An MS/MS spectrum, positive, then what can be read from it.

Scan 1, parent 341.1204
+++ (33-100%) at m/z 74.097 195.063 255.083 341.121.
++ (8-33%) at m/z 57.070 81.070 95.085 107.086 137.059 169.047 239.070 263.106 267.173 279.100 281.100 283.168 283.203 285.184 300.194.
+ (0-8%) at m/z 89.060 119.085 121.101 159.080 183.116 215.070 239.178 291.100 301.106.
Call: Tentative composition C14H22NaO8+. Confidence 0.61. Retention 283 s.
Assigned peaks: 57.070 C4H9+ | 81.070 C6H9+ | 89.060 C4H9O2+ | 95.085 C7H11+ | 107.086 C8H11+ | 119.085 C9H11+ | 137.059 C8H9O2+ | 159.080 C11H11O+ | 169.047 C6H10NaO4+ | 195.063 C8H12NaO4+ | 215.070 C13H11O3+ | 255.083 C10H16NaO6+ (C4H6O2 lost) | 281.100 C12H18NaO6+ (C2H4O2 lost) | 341.121 C14H22NaO8+ (precursor)

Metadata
Source given for the study: environmental samples
Acquired on: Q Exactive HF
Study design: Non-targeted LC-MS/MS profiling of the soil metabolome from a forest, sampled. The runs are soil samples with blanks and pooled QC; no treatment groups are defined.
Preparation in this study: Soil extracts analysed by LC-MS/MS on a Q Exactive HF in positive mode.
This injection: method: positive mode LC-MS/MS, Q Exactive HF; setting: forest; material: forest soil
Dataset: Tuebingen Forest Soil Meta-Metabolome
MassIVE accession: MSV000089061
